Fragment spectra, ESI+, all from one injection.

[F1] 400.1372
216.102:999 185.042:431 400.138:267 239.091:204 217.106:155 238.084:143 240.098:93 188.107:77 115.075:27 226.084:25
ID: Likely formula C19H23NO7 ([M+Na]+, ion C19H23NNaO7+). Estimated probability 0.85. Elutes at 198 s.
Fragment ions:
  400.138: precursor
  239.091: C12H15O5+ (C7H8NNaO2 lost)
  238.084: C13H13NNaO2+ (C6H10O5 lost)
  216.102: C13H14NO2+ (C6H9NaO5 lost)
  188.107: C12H14NO+
  185.042: C6H10NaO5+

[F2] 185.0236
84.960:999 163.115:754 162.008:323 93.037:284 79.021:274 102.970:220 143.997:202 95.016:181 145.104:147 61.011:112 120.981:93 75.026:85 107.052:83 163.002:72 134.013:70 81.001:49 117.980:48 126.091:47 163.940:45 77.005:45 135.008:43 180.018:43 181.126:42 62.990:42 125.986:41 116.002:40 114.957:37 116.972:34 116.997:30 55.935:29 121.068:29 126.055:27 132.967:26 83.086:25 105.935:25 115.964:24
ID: Likely calcium adduct ion: CaC5H9N2O3+. A better scan would help confirm this. Estimated probability 0.91. Elutes at 191 s.

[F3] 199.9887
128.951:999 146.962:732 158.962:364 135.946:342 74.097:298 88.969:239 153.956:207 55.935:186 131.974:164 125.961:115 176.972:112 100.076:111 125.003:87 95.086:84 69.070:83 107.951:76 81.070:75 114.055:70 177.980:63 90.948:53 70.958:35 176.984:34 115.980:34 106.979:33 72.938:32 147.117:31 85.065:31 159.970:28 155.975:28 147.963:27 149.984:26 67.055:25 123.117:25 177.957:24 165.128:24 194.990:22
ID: Likely inorganic or metal-containing ion. Estimated probability 0.80. Elutes at 193 s.

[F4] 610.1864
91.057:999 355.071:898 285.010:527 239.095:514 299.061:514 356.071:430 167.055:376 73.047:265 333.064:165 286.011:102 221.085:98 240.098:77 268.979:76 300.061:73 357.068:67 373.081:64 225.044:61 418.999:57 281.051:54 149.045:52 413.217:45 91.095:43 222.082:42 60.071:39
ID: Likely siloxane background ion. Estimated probability 0.95. Elutes at 191 s.

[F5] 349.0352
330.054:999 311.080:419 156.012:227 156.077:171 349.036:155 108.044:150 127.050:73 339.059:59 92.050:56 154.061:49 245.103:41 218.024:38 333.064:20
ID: Best ion formula, uncertain: C12H14KN4O4S+. Much of the strong signal is not assigned to this ion. Elutes at 186 s.

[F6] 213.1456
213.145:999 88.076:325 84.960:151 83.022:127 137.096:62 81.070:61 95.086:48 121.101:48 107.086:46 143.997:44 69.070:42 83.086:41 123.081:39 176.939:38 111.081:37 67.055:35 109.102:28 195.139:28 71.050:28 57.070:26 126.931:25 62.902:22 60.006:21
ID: The ion is C10H22NaO3+. This ion alone may not settle the call. Elutes at 202 s.

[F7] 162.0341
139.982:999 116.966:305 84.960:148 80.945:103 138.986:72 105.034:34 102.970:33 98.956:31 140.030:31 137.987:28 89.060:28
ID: Likely inorganic or metal-containing ion. Estimated probability 0.80. Elutes at 187 s.

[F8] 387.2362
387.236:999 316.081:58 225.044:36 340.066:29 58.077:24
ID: The ion is C18H36NaO7+. This ion alone may not settle the call. Elutes at 198 s.

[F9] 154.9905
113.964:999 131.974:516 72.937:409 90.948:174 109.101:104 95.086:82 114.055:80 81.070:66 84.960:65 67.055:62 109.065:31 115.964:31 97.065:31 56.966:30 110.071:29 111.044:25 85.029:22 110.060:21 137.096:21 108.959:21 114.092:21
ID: Likely inorganic or metal-containing ion. Estimated probability 0.80. Elutes at 194 s.

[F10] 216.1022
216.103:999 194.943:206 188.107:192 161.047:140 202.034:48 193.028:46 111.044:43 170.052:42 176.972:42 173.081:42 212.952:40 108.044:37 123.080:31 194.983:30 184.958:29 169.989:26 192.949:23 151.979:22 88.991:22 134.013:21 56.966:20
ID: Best ion formula, uncertain: C13H14NO2+. Elutes at 198 s.

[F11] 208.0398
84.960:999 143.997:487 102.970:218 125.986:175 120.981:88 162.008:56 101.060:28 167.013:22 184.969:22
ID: Likely calcium adduct ion: CaC7H10N3O2+. Estimated probability 0.80. Elutes at 181 s.

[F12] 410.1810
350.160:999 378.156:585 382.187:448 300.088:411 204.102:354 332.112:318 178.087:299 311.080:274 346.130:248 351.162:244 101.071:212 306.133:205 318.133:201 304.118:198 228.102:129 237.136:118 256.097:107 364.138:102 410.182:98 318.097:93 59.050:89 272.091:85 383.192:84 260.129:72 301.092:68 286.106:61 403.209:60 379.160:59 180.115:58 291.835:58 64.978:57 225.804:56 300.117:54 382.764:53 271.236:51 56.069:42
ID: Likely formula C20H27NO8 ([M+H]+, ion C20H28NO8+). Estimated probability 0.82. Elutes at 192 s.
Fragment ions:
  410.182: precursor
  382.187: C19H28NO7+ (CO lost)
  378.156: C19H24NO7+ (CH4O lost)
  364.138: C18H22NO7+ (C2H6O lost)
  350.160: C18H24NO6+ (C2H4O2 lost)
  346.130: C18H20NO6+ (C2H8O2 lost)
  332.112: C17H18NO6+ (C3H10O2 lost)
  318.133: C17H20NO5+ (C3H8O3 lost)
  306.133: C16H20NO5+ (C4H8O3 lost)
  304.118: C16H18NO5+ (C4H10O3 lost)
  260.129: C15H18NO3+ (C5H10O5 lost)
  237.136: C13H19NO3+•
  228.102: C14H14NO2+ (C6H14O6 lost)
  204.102: C12H14NO2+
  178.087: C10H12NO2+
  59.050: C3H7O+

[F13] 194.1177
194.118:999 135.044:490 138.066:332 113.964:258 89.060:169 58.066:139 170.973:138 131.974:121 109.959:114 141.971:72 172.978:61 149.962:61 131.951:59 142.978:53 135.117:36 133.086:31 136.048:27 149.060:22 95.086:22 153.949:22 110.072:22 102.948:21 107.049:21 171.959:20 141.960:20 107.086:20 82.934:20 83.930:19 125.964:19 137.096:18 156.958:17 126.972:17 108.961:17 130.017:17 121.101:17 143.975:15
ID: Best ion formula, uncertain: C11H16NO2+. A better scan would help confirm this. Elutes at 192 s.

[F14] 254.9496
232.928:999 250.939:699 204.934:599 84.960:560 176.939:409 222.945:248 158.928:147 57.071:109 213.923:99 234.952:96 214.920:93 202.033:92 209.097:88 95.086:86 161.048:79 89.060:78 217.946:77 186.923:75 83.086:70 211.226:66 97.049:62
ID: Likely inorganic or metal-containing ion. Estimated probability 0.80. Elutes at 184 s.

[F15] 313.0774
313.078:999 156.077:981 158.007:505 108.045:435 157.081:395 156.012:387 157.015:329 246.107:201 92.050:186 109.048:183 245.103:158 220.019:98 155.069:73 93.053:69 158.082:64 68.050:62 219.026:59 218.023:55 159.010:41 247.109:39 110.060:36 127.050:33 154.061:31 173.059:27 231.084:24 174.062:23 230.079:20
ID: Best ion formula, uncertain: C12H15N4O4S+. What was isolated is the M+2 isotope of that ion. Estimated probability 0.50. Elutes at 190 s.

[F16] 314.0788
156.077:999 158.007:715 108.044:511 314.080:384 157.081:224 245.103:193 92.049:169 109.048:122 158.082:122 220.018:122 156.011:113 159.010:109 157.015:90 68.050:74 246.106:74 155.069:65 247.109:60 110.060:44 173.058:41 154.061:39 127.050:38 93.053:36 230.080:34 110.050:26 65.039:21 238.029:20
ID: By mass alone: 158.082 C7H12NO3+, 92.049 C6H6N+, 68.050 C4H6N+. Elutes at 186 s.

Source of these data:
MS platform: Q Exactive
Preparation in this study: C18 reversed-phase UHPLC, Thermo Q Exactive, positive mode LC-MS/MS.
Run details: method: C18 RP UHPLC, positive LC-MS/MS, Q Exactive; run type: standard; material: standard mix
Title: Kulomo-related molecule 94NPD1
